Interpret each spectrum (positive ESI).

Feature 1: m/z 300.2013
strong (>30%): 70.0655 89.0599 [C4H9O2+] 133.0861 [C6H13O3+] 281.1347 283.1760 [C12H27O7+]
medium (5-30%): 112.0869 177.1120 251.1254 252.1282 282.1407
weak (<5%): 51.8980 64.0011 71.9730 181.0496 183.1022 194.0401 236.0362
Call: The ion is C12H30NO7+. A better scan would help confirm this. RT = 102 s

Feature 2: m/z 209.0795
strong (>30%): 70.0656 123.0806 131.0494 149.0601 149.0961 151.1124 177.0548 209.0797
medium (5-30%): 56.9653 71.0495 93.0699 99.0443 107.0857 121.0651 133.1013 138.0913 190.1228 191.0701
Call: Mass differences fit H2O to 191.0701, CH4O to 177.0548. By mass alone: 149.0961 C10H13O+, 133.1013 C10H13+, 123.0806 C8H11O+, 121.0651 C8H9O+, 107.0857 C8H11+, 99.0443 C5H7O2+, 93.0699 C7H9+, 71.0495 C4H7O+, 70.0656 C4H8N+. Possible markers: 70.0656 (proline immonium). No confident formula. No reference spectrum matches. RT = 103 s

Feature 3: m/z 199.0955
strong (>30%): 95.0492 [C6H7O+] 140.0469 [C7H8O3+•]
medium (5-30%): 56.9653 74.0968 97.0649 [C6H9O+] 109.0649 [C7H9O+] 111.0804 [C7H11O+] 123.0439 [C7H7O2+] 123.0784 139.0751 [C8H11O2+] 155.0701 [C8H11O3+] 165.0890 199.0953 [precursor]
weak (<5%): 93.0702 [C7H9+] 100.0759 135.0807 [C9H11O+] 181.0492 181.0862 [C10H13O3+]
Call: Best ion formula, uncertain: C10H15O4+. A better scan would help confirm this. RT = 103 s.
Ranked candidates for C10H14O4 [M+H]+: 1-(2-methyl-5-oxooxolan-2-yl)pentane-1,4-dione, CC(=O)CCC(=O)C1(C)CCC(=O)O1 0.09 | 2-methylidene-5-oxo-3-(2-oxopropyl)hexanoic acid, C=C(C(=O)O)C(CC(C)=O)CC(C)=O 0.03 | not listed 0.88

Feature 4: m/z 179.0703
strong (>30%): 119.0493 [C8H7O+] 147.0443 [C9H7O2+] 160.0759
medium (5-30%): 91.0544 [C7H7+] 105.0698 [C8H9+] 132.0811 133.1012 134.0966 137.0598 [C8H9O2+] 148.0474 161.0793 161.0962 179.0702 [precursor]
weak (<5%): 71.0496 [C4H7O+] 107.0490 [C7H7O+] 119.0860 151.0757 165.0553
Call: The ion is C10H11O3+. A better scan would help confirm this. RT = 103 s.
Ranked candidates for C10H10O3 [M+H]+: Methyl 4-hydroxycinnamate, COC(=O)C=Cc1ccc(O)cc1 0.36 | Coniferyl aldehyde, COc1cc(C=CC=O)ccc1O 0.07 | not listed 0.57

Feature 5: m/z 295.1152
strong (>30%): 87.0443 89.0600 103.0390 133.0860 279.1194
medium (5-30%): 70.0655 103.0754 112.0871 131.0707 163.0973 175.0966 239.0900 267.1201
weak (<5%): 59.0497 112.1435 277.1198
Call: By mass alone: 133.0860 C6H13O3+, 131.0707 C6H11O3+, 112.0871 C5H10N3+, 103.0754 C5H11O2+, 103.0390 C4H7O3+, 89.0600 C4H9O2+, 87.0443 C4H7O2+, 70.0655 C4H8N+. Possible markers: 133.0860 (polyethylene glycol unit), 89.0600 (polyethylene glycol unit). Candidate ion formulas, none certain: C11H15N6O4+ (94% of fragment height); C13H20NaO6+ (77% of fragment height). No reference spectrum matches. RT = 104 s

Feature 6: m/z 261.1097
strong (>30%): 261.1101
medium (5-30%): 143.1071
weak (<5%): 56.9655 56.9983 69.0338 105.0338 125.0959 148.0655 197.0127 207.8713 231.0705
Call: By mass alone: 143.1071 C8H15O2+, 69.0338 C4H5O+. Candidate ion formulas, none certain: C10H22KO5+ (58% of fragment height). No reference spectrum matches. RT = 105 s

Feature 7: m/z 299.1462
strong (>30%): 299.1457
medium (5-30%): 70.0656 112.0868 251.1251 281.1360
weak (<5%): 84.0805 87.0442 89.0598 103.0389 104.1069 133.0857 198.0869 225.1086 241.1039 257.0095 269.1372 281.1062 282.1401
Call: Mass differences fit H2O to 281.1360. Candidate ion formulas, none certain: C11H19N6O4+ (77% of fragment height). Top candidate: [M+H]+ of C11H18N6O4. If C11H19N6O4+: main product ions: 281.1360 C11H17N6O3+, 251.1251 C10H15N6O2+, 241.1039 C8H13N6O3+, 198.0869 C8H12N3O3+, 133.0857 C6H13O3+, 112.0868 C5H10N3+, 104.1069 C5H14NO+, 103.0389 C4H7O3+, 89.0598 C4H9O2+, 87.0442 C4H7O2+, 84.0805 C5H10N+, 70.0656 C4H8N+. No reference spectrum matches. RT = 109 s

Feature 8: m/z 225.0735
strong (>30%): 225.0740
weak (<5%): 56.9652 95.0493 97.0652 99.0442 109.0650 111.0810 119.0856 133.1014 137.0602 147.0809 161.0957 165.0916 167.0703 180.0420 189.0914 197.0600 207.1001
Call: By mass alone: 111.0810 C7H11O+, 109.0650 C7H9O+, 99.0442 C5H7O2+, 97.0652 C6H9O+, 95.0493 C6H7O+. No confident formula. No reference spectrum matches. RT = 110 s

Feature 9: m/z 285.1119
strong (>30%): 225.0914 [C15H13O2+] 253.0861 [C16H13O3+] 285.1115 [precursor]
medium (5-30%): 161.0599 [C10H9O2+] 193.0650 [C14H9O+] 221.0601 [C15H9O2+] 254.0907
weak (<5%): 137.0600 146.0365 162.0634 165.0701 [C13H9+] 194.0708 210.0676 222.0652 226.0945 238.0626 267.1561 270.0887
Call: [M+H-H2O]+ of C17H18O5; best candidate, uncertain: guaiacyl chalcone, COc1cc(C=CC(O)c2ccc(O)c(OC)c2)ccc1O. RT = 113 s.
Ranked candidates: guaiacyl chalcone, COc1cc(C=CC(O)c2ccc(O)c(OC)c2)ccc1O as [M+H-H2O]+ 0.53 | COc1cc(C=C=Cc2ccc(O)c(OC)c2)ccc1O as [M+H]+ 0.04 | not listed 0.43

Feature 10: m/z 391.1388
strong (>30%): 137.0600 [C8H9O2+] 149.0598 [C9H9O2+]
medium (5-30%): 149.0239 [C8H5O3+] 151.0403 151.0751 [C9H11O2+] 179.0709 [C10H11O3+] 185.0811 [C9H13O4+] 193.0499 [C10H9O4+] 241.0865 [C15H13O3+] 273.1129 [C16H17O4+] 329.1025 [C18H17O6+] 391.1411 [precursor]
weak (<5%): 125.0599 153.0548 [C8H9O3+] 161.0603 [C10H9O2+] 191.0702 [C11H11O3+] 253.0865 [C16H13O3+] 299.0925 [C17H15O5+]
Call: Best ion formula, uncertain: C20H23O8+. RT = 115 s

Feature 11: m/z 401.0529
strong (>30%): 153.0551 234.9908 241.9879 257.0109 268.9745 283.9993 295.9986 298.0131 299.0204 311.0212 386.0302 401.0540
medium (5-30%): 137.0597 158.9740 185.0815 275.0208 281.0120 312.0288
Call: Reads as metal adduct ion. RT = 116 s

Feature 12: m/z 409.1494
strong (>30%): 125.0599 [C7H9O2+] 149.0598 [C9H9O2+] 151.0393 [C8H7O3+] 165.0548 [C9H9O3+] 167.0708 [C9H11O3+] 177.0548 [C10H9O3+] 195.0652 [C10H11O4+] 213.0762 [C10H13O5+] 369.1172 [C17H21O9+]
medium (5-30%): 70.0656 107.0491 [C7H7O+] 135.0441 [C8H7O2+] 137.0598 [C8H9O2+] 153.0549 [C8H9O3+] 163.0393 [C9H7O3+] 283.0298 307.0312
weak (<5%): 249.9823
Call: C20H25O9+; most likely C20H24O9 as [M+H]+. No structure assigned. RT = 117 s.
Ranked candidates for C20H24O9 [M+H]+: COc1cc(C(=O)C(CO)Oc2ccc(C(O)C(O)CO)cc2OC)ccc1O (in silico) 0.08 | COc1cc(C(O)C(CO)Oc2c(OC)cc(C(=O)CO)cc2OC)ccc1O 0.03 | not listed 0.89

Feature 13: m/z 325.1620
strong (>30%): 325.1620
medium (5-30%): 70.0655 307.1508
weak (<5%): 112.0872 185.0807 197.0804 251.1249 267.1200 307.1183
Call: Mass differences fit H2O to 307.1508. Candidate ion formulas, none certain: C13H21N6O4+ (93% of fragment height). Top candidate: [M+H]+ of C13H20N6O4. If C13H21N6O4+: main product ions: 307.1508 C13H19N6O3+, 267.1200 C10H15N6O3+, 251.1249 C10H15N6O2+, 185.0807 C9H13O4+, 112.0872 C5H10N3+, 70.0655 C4H8N+. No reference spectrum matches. RT = 118 s

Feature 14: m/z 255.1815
strong (>30%): 70.0655 [C4H8N+] 112.0871 [C5H10N3+]
medium (5-30%): 255.1819 [precursor]
weak (<5%): 71.0688 113.0903 187.0054 191.1192 219.1146 233.0103 237.1262
Call: Best ion formula, uncertain: C12H23N4O2+. RT = 118 s

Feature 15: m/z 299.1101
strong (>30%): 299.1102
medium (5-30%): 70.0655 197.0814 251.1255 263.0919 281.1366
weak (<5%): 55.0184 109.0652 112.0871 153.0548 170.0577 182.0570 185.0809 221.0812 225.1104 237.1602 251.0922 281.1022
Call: Mass differences fit C2H2O3 to 225.1104. By mass alone: 112.0871 C5H10N3+, 109.0652 C7H9O+, 70.0655 C4H8N+, 55.0184 C3H3O+. Possible markers: 70.0655 (proline immonium). No confident formula. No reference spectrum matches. RT = 119 s

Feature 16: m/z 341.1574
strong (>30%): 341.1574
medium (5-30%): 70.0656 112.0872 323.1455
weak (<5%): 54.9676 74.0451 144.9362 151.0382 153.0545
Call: By mass alone: 112.0872 C5H10N3+, 70.0656 C4H8N+. Possible markers: 70.0656 (proline immonium). Candidate ion formulas, none certain: C13H21N6O5+ (79% of fragment height). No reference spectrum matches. RT = 120 s

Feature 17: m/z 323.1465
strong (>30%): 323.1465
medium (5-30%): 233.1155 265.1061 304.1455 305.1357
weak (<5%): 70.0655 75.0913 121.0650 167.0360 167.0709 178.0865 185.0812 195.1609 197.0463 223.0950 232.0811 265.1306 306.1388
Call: Mass differences fit H2O to 305.1357. By mass alone: 167.0709 C9H11O3+, 121.0650 C8H9O+, 70.0655 C4H8N+. No confident formula. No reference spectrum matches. RT = 120 s

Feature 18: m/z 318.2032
strong (>30%): 70.0655 [C4H8N+] 85.0399 [C3H5N2O+] 102.0914 [C5H12NO+] 116.0708 [C5H10NO2+] 159.0767 [C6H11N2O3+] 200.1032 [C8H14N3O3+]
medium (5-30%): 103.0948 113.0712 [C5H9N2O+] 137.0714 [C7H9N2O+] 142.1229 [C8H16NO+] 182.0931 [C10H14O3+•] 259.1163 282.1819 [C14H24N3O3+] 300.1927 [C14H26N3O4+] 318.1994 [precursor]
weak (<5%): 115.0867 [C5H11N2O+] 179.0707 197.0806
Call: Best ion formula, uncertain: C14H28N3O5+. RT = 122 s

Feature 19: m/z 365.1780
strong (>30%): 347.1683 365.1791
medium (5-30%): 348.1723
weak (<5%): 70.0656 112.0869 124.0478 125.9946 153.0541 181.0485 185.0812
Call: Mass differences fit H2O to 347.1683. No confident formula. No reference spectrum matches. RT = 122 s

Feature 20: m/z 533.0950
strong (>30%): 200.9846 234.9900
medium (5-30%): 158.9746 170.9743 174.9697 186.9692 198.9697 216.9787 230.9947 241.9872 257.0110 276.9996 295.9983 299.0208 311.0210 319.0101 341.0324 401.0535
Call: Mass differences fit C5H8O4 to 401.0535. No confident formula. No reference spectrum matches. RT = 123 s

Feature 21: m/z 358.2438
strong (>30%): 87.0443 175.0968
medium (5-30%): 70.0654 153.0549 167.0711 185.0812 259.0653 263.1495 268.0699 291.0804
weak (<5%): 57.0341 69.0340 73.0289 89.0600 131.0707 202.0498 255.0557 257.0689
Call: By mass alone: 153.0549 C8H9O3+, 87.0443 C4H7O2+, 70.0654 C4H8N+. No confident formula. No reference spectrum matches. RT = 123 s

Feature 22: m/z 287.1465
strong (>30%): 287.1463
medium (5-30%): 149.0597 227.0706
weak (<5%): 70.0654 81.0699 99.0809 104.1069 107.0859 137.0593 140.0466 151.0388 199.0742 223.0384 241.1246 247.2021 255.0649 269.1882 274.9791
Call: By mass alone: 107.0859 C8H11+, 104.1069 C5H14NO+, 99.0809 C6H11O+, 81.0699 C6H9+, 70.0654 C4H8N+. Possible markers: 70.0654 (proline immonium). No confident formula. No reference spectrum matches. RT = 124 s

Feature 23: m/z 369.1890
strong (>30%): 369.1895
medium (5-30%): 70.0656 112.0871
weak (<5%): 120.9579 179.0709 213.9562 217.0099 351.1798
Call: Mass differences fit H2O to 351.1798. By mass alone: 112.0871 C5H10N3+, 70.0656 C4H8N+. Possible markers: 70.0656 (proline immonium). Candidate ion formulas, none certain: C13H30N4O6P+ (70% of fragment height). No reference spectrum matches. RT = 124 s

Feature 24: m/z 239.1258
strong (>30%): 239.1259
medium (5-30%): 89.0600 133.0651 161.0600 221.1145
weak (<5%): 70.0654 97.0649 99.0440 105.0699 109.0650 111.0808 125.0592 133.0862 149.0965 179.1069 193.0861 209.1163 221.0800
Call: Mass differences fit CH2O to 209.1163. By mass alone: 133.0862 C6H13O3+, 111.0808 C7H11O+, 105.0699 C8H9+, 99.0440 C5H7O2+, 97.0649 C6H9O+, 89.0600 C4H9O2+, 70.0654 C4H8N+. Possible markers: 89.0600 (polyethylene glycol unit), 70.0654 (proline immonium). No confident formula. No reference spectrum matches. RT = 125 s

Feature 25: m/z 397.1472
strong (>30%): 397.1471 [precursor]
medium (5-30%): 185.0425 [C6H10NaO5+] 234.0867 [C11H15NaO4+•] 235.0943 [C11H16NaO4+]
weak (<5%): 70.0655 104.1067 181.0491 [C9H9O4+] 184.0731 189.0521 219.0631 [C10H12NaO4+] 236.0975 264.1455 366.1279 367.1357 [C16H24NaO8+]
Call: [M+Na]+ of C17H26O9; a weak lead is Dihydrosyringin, COc1cc(CCCO)cc(OC)c1OC1OC(CO)C(O)C(O)C1O or something close to it. RT = 125 s.
Ranked candidates for C17H26O9 [M+Na]+: Dihydrosyringin, COc1cc(CCCO)cc(OC)c1OC1OC(CO)C(O)C(O)C1O 0.54 | not listed 0.46

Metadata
MS platform: Q Exactive
Study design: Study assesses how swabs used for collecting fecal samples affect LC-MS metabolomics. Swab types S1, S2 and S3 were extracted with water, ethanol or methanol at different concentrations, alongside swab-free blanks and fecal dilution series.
Run type: blank
Method: C18 RP-UHPLC Q Exactive positive
Data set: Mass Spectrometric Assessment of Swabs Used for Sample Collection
